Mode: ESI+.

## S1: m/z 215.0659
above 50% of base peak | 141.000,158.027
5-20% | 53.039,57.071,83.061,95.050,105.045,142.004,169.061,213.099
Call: Main product ions: 169.061 C7H9N2O3+, 95.050 C6H7O+, 57.071 C4H9+, 53.039 C4H5+. C8H11N2O5+; most likely C8H10N2O5 as [M+H]+. No structure assigned. Much of the strong signal is not assigned to this ion. The spectrum may be mixed. tR 10.4 min. Collision energy 30.

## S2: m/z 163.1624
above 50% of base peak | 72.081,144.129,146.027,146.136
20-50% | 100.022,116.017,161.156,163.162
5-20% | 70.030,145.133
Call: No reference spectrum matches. No confident formula. Losses from the precursor: NH3 to 146.136. tR 10.4 min. Collision energy 30.

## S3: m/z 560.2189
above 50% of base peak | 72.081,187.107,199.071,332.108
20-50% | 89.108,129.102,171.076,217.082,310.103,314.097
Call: Fragments: 332.108 C12H18N3O8+, 314.097 C12H16N3O7+, 310.103 C13H16N3O6+, 199.071 C8H11N2O4+, 187.107 C8H15N2O3+, 72.081 C4H10N+. C22H34N5O12+; most likely C22H33N5O12 as [M+H]+. No structure assigned. Estimated probability 0.85. tR 10.4 min. Collision energy 30.

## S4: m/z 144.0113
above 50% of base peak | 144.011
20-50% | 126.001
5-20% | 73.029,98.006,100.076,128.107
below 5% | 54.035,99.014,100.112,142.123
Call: Assigned ions: 126.001 C5H4NOS+, 98.006 C4H4NS+. Best ion formula, uncertain: C5H6NO2S+. Estimated probability 0.79. tR 10.4 min. Collision energy 30.

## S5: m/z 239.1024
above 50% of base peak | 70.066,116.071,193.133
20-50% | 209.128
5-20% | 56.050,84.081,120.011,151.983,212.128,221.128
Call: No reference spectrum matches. No confident formula. Low-mass fragments fit 116.071 C5H10NO2+, 84.081 C5H10N+, 70.066 C4H8N+. Possible markers: 84.081 (lysine or pipecolate immonium), 70.066 (proline immonium). The spectrum may be mixed. tR 10.4 min. Collision energy 30.

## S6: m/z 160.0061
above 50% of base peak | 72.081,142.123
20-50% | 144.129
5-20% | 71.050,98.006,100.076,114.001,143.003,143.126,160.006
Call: The ion is C5H6NO3S+. Another ion of the same compound would help confirm this. Much of the strong signal is not assigned to this ion. tR 10.4 min. Collision energy 30.

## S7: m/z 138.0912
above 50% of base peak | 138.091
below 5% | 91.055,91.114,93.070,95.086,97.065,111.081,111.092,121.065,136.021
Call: The ion is C8H12NO+. Estimated probability 0.98. tR 10.4 min. Collision energy 30.

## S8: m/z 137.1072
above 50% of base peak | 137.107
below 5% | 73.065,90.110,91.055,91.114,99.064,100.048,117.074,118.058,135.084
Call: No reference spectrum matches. No confident formula. Low-mass fragments fit 91.055 C7H7+. Possible markers: 91.055 (benzyl or tropylium). tR 10.4 min. Collision energy 30.

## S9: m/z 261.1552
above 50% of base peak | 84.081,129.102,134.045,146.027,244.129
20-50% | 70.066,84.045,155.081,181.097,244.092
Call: Assigned ions: 244.129 C10H18N3O4+, 129.102 C6H13N2O+, 84.081 C5H10N+. C10H21N4O4+; most likely C10H20N4O4 as [M+H]+. No structure assigned. Estimated probability 0.85. tR 10.4 min. Collision energy 30.

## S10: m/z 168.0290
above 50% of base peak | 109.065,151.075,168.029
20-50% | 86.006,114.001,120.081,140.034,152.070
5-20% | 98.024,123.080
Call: Peaks explained: 140.034 C6H6NO3+, 98.024 C4H4NO2+. C7H6NO4+; most likely C7H5NO4 as [M+H]+. No structure assigned. tR 10.4 min. Collision energy 30.

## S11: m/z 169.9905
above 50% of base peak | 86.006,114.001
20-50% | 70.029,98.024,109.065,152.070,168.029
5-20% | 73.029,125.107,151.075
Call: Fragments: 114.001 C4H4NOS+, 98.024 C4H4NO2+, 86.006 C3H4NS+, 70.029 C3H4NO+. Best ion formula, uncertain: C6H4NO3S+. Estimated probability 0.79. tR 10.5 min. Collision energy 30.

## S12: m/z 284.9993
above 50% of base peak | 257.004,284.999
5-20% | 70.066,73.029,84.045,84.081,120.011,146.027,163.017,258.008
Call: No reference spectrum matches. Tentative formulas, best first: C10H9N2O4S2+ 0.66. If right, neutral C10H8N2O4S2, [M+H]+. Under C10H9N2O4S2+: fragment formulas: 257.004 C9H9N2O3S2+, 84.045 C4H6NO+, 73.029 C3H5O2+. Losses from the precursor: CO to 257.004. tR 10.5 min. Collision energy 30.

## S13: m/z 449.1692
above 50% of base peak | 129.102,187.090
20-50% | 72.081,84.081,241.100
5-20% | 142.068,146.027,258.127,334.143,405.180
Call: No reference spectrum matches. Tentative formulas, best first: C23H27F2N2O3S+ 0.66. If right, neutral C23H26F2N2O3S, [M+H]+. Under C23H27F2N2O3S+: peaks explained: 405.180 C22H27F2N2OS+, 258.127 C19H16N+, 146.027 C5H8NO2S+, 129.102 C6H13N2O+, 84.081 C5H10N+, 72.081 C4H10N+. Losses from the precursor: CO2 to 405.180. tR 10.5 min. Collision energy 30.

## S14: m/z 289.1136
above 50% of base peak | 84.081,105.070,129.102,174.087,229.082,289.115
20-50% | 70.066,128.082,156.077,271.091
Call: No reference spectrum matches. No confident formula. Low-mass fragments fit 174.087 C6H12N3O3+, 84.081 C5H10N+, 70.066 C4H8N+. Possible markers: 84.081 (lysine or pipecolate immonium), 70.066 (proline immonium). tR 10.5 min. Collision energy 30.

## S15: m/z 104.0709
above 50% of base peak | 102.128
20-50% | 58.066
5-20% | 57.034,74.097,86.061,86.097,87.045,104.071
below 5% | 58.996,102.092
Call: Fragments: 87.045 C4H7O2+, 86.061 C4H8NO+, 58.066 C3H8N+. Best ion formula, uncertain: C4H10NO2+. Much of the strong signal is not assigned to this ion. tR 10.5 min. Collision energy 30.

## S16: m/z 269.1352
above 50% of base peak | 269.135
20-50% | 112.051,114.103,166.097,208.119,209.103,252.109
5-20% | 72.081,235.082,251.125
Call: Main product ions: 252.109 C10H14N5O3+, 208.119 C9H14N5O+, 166.097 C8H12N3O+, 114.103 C5H12N3+. C10H17N6O3+; most likely C10H16N6O3 as [M+H]+. No structure assigned. Estimated probability 0.81. tR 10.5 min. Collision energy 30.

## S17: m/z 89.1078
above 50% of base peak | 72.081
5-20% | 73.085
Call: C4H13N2+; most likely C4H12N2 as [M+H]+. No structure assigned. Class: Organonitrogen compounds. Estimated probability 0.81. tR 10.5 min. Collision energy 30.
Candidates for C4H12N2 [M+H]+, with the chance of each: Putrescine, NCCCCN (8%); 1,1-Dimethylethylenediamine, CN(C)CCN (5%); N-Ethylethylenediamine, CCNCCN (3%); not listed (84%)

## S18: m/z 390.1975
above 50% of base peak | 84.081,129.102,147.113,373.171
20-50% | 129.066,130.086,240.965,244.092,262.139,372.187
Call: Fragments: 147.113 C6H15N2O2+, 129.102 C6H13N2O+. Tentatively Gln-Asp-Lys, NCCCCC(NC(=O)C(CC(=O)O)NC(=O)C(N)CCC(N)=O)C(=O)O or a related isomer (C15H27N5O7, [M+H]+). Estimated probability 0.52. tR 10.5 min. Collision energy 30.
Candidates for C15H27N5O7 [M+H]+, with the chance of each: Gln-Asp-Lys, NCCCCC(NC(=O)C(CC(=O)O)NC(=O)C(N)CCC(N)=O)C(=O)O (26%); not listed (74%)

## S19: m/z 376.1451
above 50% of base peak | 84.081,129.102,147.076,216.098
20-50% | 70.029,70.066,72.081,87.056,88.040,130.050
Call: Tentatively Asp-Asn-Gln, NC(=O)CCC(NC(=O)C(CC(N)=O)NC(=O)C(N)CC(=O)O)C(=O)O or a related isomer (C13H21N5O8, [M+H]+). A better scan would help confirm this. Estimated probability 0.51. tR 10.5 min. Collision energy 30.
Candidates for C13H21N5O8 [M+H]+, with the chance of each: Asp-Asn-Gln, NC(=O)CCC(NC(=O)C(CC(N)=O)NC(=O)C(N)CC(=O)O)C(=O)O (28%); not listed (72%)

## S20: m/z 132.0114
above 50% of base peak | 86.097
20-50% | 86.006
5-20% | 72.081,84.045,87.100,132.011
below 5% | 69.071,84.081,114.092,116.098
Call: The ion is C4H6NO2S+. Possibly formed in the source. Much of the strong signal is not assigned to this ion. The spectrum may be mixed. tR 10.5 min. Collision energy 30.

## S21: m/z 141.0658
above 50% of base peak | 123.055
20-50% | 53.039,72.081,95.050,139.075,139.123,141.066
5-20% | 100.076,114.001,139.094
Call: Peaks explained: 123.055 C6H7N2O+, 53.039 C4H5+. C6H9N2O2+; most likely C6H8N2O2 as [M+H]+. No structure assigned. tR 10.6 min. Collision energy 30.

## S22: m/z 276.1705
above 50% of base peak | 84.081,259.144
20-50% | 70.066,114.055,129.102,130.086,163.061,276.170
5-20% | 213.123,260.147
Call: Best ion formula, uncertain: C15H22N3O2+. This spectrum alone may not be enough to confirm it. Estimated probability 0.77. tR 10.6 min. Collision energy 30.
Candidates for C15H21N3O2 [M+H]+, with the chance of each: 3-(4-aminobutyl)-6-benzylpiperazine-2,5-dione, NCCCCC1NC(=O)C(Cc2ccccc2)NC1=O (28%); not listed (72%)

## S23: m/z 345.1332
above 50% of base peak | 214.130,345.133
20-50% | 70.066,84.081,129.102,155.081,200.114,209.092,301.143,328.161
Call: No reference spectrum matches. No confident formula. Losses from the precursor: CO2 to 301.143. Low-mass fragments fit 84.081 C5H10N+, 70.066 C4H8N+. Possible markers: 84.081 (lysine or pipecolate immonium), 70.066 (proline immonium). tR 10.6 min. Collision energy 30.

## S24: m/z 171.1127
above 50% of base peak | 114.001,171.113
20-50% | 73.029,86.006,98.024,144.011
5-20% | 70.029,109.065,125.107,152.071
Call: Fragment formulas: 125.107 C7H13N2+, 109.065 C7H9O+, 98.024 C4H4NO2+, 73.029 C3H5O2+, 70.029 C3H4NO+. C8H15N2O2+; most likely C8H14N2O2 as [M+H]+. No structure assigned. tR 10.6 min. Collision energy 30.

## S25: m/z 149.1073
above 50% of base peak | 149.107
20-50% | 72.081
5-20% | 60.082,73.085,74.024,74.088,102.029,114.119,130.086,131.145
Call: Main product ions: 72.081 C4H10N+, 60.082 C3H10N+. Best ion formula, uncertain: C9H13N2+. tR 10.6 min. Collision energy 30.

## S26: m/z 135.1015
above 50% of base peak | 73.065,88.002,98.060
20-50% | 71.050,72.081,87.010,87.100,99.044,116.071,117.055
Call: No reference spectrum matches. No confident formula. Low-mass fragments fit 73.065 C4H9O+, 72.081 C4H10N+. tR 10.6 min. Collision energy 30.

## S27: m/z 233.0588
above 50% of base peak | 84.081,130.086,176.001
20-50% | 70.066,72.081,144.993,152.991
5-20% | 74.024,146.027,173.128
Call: Best ion formula, uncertain: C8H13N2O4S+. A better scan would help confirm this. Estimated probability 0.80. tR 10.6 min. Collision energy 30.

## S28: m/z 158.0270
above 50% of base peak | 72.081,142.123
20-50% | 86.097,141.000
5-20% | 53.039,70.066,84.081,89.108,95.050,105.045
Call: Main product ions: 141.000 C6H5O2S+, 95.050 C6H7O+, 53.039 C4H5+. The ion is C6H8NO2S+. Much of the strong signal is not assigned to this ion. tR 10.6 min. Collision energy 30.

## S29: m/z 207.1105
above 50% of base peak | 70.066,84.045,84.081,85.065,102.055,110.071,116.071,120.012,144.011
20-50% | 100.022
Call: Best ion formula, uncertain: C9H16N2NaO2+. Another ion of the same compound would help confirm this. Estimated probability 0.56. tR 10.7 min. Collision energy 30.

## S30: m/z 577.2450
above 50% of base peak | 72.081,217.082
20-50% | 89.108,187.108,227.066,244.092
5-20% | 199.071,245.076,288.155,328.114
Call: C22H37N6O12+; most likely C22H36N6O12 as [M+H]+. No structure assigned. A better scan would help confirm this. Estimated probability 0.85. tR 10.7 min. Collision energy 30.

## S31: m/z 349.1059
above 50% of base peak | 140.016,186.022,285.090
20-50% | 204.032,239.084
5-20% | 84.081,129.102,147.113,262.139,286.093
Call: Reads as iron adduct ion (FeC12H25N2O6+). Estimated probability 0.67. tR 10.7 min. Collision energy 30.

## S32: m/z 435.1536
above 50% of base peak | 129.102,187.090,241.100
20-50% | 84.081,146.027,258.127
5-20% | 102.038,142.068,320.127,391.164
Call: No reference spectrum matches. Tentative formulas, best first: C16H27N4O8S+ 0.11. Losses from the precursor: CO2 to 391.164. Low-mass fragments fit 84.081 C5H10N+. Possible markers: 84.081 (lysine or pipecolate immonium). tR 10.7 min. Collision energy 30.

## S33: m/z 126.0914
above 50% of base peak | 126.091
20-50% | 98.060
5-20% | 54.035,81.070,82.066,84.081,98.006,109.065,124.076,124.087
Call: Fragment formulas: 98.060 C5H8NO+, 84.081 C5H10N+, 82.066 C5H8N+, 54.035 C3H4N+. C7H12NO+; most likely C7H11NO as [M+H]+. No structure assigned. Estimated probability 0.79. tR 10.7 min. Collision energy 30.

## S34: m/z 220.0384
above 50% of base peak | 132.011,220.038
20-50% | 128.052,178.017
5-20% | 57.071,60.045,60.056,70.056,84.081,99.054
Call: Reads as iron adduct ion (FeC7H16O4+). Estimated probability 0.66. tR 10.7 min. Collision energy 30.

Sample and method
Organism or sample type: Mus musculus gut microbiota
Mass spectrometer: Thermo Q Exactive Orbitrap
Sample metadata: dose: 4 g/L; method: HILIC positive mode; treatment: 13C-cellulose; time: 24 h; material: culture medium of fecal microbiota; chromatography: HILIC; SeQuant ZIC-HILIC (150 x 2.1mm, 5um)
Study: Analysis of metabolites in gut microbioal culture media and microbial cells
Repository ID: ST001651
